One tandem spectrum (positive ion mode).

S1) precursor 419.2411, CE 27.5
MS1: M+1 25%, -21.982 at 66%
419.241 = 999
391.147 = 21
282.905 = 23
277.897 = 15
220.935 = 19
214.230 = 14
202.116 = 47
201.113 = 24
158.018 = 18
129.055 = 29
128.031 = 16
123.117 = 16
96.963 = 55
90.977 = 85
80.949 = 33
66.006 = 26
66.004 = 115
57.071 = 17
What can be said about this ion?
Ion formula C22H36NaO6+; adduct and structure open. This ion alone may not settle the call. Observed at 1.1 min.

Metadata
Organism: Homo sapiens
Instrument: Thermo Q Exactive Orbitrap
Study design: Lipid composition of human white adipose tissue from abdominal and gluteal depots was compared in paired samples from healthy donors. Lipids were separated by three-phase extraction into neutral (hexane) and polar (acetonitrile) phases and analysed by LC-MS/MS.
Sample: clinical group: healthy; material: adipose tissue; extract: hexane phase (neutral lipids); sample source: Abdominal WAT; chromatography: Reversed phase; Thermo Accucore C18 (150 x 2.1mm,2.6um)
Study: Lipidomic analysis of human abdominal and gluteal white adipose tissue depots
